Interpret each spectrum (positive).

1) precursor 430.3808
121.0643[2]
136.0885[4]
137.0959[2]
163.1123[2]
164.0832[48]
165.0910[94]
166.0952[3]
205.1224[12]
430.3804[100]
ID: Candidate ion formulas, none certain: C25H53NO2P+ 0.21. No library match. Observed at 661 s.

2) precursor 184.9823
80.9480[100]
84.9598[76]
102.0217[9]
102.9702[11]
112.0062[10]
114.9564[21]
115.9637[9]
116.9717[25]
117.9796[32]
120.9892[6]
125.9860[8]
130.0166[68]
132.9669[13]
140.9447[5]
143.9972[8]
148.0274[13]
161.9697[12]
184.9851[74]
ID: Reads as inorganic or metal-containing ion. Estimated probability 0.65. Observed at 20 s.

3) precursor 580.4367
81.0700[19] <C6H9+>
93.0699[17] <C7H9+>
95.0855[24] <C7H11+>
105.0697[16] <C8H9+>
107.0852[21] <C8H11+>
109.1013[23] <C8H13+>
113.0959[14] <C7H13O+>
119.0851[21] <C9H11+>
121.1010[31] <C9H13+>
133.1013[19] <C10H13+>
135.1167[13] <C10H15+>
145.1008[21] <C11H13+>
147.1168[20] <C11H15+>
151.0754[100] <C9H11O2+>
159.1167[23] <C12H15+>
161.1323[24] <C12H17+>
189.0909[16] <C12H13O2+>
191.1071[20] <C12H15O2+>
ID: Best ion formula, uncertain: C37H58NO4+. Estimated probability 0.71. Observed at 521 s.

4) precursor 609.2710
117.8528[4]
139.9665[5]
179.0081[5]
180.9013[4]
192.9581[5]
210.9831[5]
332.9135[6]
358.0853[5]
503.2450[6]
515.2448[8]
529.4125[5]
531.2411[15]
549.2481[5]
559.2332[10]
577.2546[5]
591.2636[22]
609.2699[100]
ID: Best ion formula, uncertain: C35H37N4O6+. Observed at 410 s.

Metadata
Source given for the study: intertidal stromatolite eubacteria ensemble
Instrument: Q Exactive
Preparation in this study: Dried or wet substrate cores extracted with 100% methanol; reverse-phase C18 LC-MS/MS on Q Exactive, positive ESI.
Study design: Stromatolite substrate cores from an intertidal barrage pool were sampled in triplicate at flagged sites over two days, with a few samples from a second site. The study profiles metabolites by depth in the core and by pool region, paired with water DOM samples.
Time: day 2
Setting: Middle of pool
Material: stromatolite substrate core
Method: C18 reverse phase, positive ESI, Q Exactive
Core depth: middle
Extract: methanol (100%)
Data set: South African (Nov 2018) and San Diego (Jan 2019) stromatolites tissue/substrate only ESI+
